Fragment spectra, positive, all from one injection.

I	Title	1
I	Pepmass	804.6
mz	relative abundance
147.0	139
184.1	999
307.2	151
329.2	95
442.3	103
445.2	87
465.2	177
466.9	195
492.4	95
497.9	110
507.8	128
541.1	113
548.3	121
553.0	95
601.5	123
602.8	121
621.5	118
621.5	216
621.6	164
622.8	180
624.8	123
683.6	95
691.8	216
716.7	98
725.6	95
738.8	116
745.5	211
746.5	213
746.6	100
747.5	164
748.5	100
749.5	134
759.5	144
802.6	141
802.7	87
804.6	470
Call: Ion formula probably C46H79NO8P+. A better scan would help confirm this. Retention 9.0 min.

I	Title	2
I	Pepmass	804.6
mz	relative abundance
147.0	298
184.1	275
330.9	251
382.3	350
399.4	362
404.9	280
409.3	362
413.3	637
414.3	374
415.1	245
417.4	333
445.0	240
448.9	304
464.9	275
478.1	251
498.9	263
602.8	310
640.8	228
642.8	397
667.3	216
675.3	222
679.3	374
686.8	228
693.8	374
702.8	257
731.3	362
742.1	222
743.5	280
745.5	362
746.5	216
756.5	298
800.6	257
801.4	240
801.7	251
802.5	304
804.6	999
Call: Ion formula probably C46H79NO8P+. A better scan would help confirm this. Retention 9.1 min.

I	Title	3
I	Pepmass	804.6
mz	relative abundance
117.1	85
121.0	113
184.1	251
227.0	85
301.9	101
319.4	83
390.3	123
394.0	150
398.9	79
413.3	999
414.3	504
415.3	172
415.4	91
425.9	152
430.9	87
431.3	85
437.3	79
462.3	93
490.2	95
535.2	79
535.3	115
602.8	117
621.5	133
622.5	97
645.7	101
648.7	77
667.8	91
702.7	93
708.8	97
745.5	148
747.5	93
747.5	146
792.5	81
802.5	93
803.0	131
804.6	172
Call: Tentatively the lipid PC 38:7 (C46H78NO8P, [M+H]+). A better scan would help confirm this. Retention 9.0 min.

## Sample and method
Acquired on: maXis
Run type: blank
Dataset: CF sinusitis samples
Repository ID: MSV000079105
